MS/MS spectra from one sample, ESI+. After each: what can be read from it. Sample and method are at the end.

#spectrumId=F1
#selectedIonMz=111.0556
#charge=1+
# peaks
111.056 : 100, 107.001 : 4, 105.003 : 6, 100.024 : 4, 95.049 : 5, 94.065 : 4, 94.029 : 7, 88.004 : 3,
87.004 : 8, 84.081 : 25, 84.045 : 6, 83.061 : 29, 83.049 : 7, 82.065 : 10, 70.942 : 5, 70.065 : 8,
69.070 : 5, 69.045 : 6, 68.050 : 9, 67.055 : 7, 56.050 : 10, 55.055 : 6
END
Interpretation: Likely formula C5H6N2O ([M+H]+, ion C5H7N2O+). Eluted at 0.3 min.

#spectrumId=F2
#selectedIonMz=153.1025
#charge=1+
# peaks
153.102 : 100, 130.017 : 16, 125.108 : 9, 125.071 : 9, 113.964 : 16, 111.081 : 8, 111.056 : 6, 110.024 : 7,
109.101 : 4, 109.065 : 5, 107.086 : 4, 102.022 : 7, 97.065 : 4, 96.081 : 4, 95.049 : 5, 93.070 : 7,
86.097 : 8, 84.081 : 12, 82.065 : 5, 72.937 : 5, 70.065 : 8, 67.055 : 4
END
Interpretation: Tentative composition C8H13N2O+. Estimated probability 0.63. Eluted at 0.3 min.
Annotated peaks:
  67.055 C5H7+ (loss of C3H6N2O)
  70.065 C4H8N+ (loss of C4H5NO)
  82.065 C5H8N+ (loss of C3H5NO)
  84.081 C5H10N+ (loss of C3H3NO)
  86.097 C5H12N+ (loss of C3HNO)
  93.070 C7H9+ (loss of CH4N2O)
  95.049 C6H7O+ (loss of C2H6N2)
  96.081 C6H10N+ (loss of C2H3NO)
  97.065 C6H9O+ (loss of C2H4N2)
  109.065 C7H9O+ (loss of CH4N2)
  111.056 C5H7N2O+ (loss of C3H6)
  111.081 C7H11O+ (loss of CH2N2)
  125.071 C6H9N2O+ (loss of C2H4)
  125.108 C7H13N2+ (loss of CO)
  153.102 C8H13N2O+ precursor
Candidates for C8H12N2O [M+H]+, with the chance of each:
  0.06 4-methyl-4,5,6,7-tetrahydro-1,3-benzoxazol-2-amine, CC1CCCc2oc(N)nc21
  0.04 3-oxo-3-piperidin-1-ylpropanenitrile, N#CCC(=O)N1CCCCC1
  0.90 something else

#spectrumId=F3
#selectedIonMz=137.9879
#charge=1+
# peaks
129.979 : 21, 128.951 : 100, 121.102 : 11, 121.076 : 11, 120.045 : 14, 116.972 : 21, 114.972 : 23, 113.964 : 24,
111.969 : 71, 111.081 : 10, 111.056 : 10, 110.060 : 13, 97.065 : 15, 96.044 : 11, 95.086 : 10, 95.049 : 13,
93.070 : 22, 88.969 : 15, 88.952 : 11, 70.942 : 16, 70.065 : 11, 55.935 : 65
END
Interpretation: Reads as inorganic or metal-containing ion. Estimated probability 0.80. Eluted at 0.5 min.

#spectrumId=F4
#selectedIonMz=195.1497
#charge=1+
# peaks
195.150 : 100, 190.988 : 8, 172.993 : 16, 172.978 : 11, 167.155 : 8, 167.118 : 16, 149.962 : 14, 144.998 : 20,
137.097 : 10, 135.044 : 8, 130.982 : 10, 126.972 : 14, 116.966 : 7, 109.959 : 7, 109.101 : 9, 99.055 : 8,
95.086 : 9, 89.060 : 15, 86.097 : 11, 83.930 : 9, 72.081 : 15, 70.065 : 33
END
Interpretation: Tentative composition C11H19N2O+. This spectrum alone may not be enough to confirm it. Eluted at 0.4 min.

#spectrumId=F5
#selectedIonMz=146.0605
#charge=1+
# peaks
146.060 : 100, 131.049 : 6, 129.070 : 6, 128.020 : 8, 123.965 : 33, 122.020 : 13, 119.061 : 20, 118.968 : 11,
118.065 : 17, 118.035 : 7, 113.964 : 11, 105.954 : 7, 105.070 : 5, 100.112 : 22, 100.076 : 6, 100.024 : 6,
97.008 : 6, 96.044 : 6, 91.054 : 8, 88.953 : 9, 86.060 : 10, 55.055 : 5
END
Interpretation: Tentative composition C9H8NO+. Eluted at 0.3 min.

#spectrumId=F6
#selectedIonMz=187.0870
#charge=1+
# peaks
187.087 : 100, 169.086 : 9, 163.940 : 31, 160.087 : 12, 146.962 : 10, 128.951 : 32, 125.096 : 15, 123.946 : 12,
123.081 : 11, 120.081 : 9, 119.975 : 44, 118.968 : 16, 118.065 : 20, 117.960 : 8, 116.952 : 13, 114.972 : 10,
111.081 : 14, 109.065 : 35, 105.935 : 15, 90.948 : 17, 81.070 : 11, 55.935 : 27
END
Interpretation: Tentative composition C11H11N2O+. This spectrum alone may not be enough to confirm it. Eluted at 0.4 min.

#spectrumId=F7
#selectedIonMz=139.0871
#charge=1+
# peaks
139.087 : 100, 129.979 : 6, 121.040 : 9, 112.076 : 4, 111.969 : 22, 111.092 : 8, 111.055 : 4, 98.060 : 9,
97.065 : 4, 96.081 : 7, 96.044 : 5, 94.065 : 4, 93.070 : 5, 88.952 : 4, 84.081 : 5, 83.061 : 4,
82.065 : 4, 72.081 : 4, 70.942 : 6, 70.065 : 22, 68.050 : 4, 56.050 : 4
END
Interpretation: Tentative composition C7H11N2O+. This spectrum alone may not be enough to confirm it. Estimated probability 0.79. Eluted at 0.3 min.
Annotated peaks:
  56.050 C3H6N+ (loss of C4H5NO)
  68.050 C4H6N+ (loss of C3H5NO)
  70.065 C4H8N+ (loss of C3H3NO)
  72.081 C4H10N+ (loss of C3HNO)
  82.065 C5H8N+ (loss of C2H3NO)
  83.061 C4H7N2+ (loss of C3H4O)
  84.081 C5H10N+ (loss of C2HNO)
  94.065 C6H8N+ (loss of CH3NO)
  96.044 C5H6NO+ (loss of C2H5N)
  96.081 C6H10N+ (loss of HNCO)
  97.065 C6H9O+ (loss of CH2N2)
  98.060 C5H8NO+ (loss of C2H3N)
  111.055 C5H7N2O+ (loss of C2H4)
  111.092 C6H11N2+ (loss of CO)
  112.076 C6H10NO+ (loss of HCN)
  139.087 C7H11N2O+ precursor

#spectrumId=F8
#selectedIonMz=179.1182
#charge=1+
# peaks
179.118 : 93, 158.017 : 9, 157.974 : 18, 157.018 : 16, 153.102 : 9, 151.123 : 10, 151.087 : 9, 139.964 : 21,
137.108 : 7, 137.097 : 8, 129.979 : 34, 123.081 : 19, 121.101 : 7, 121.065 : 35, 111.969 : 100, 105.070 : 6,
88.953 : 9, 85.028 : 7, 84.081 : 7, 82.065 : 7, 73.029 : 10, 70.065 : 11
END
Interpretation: Tentative composition C10H15N2O+. Eluted at 0.4 min.
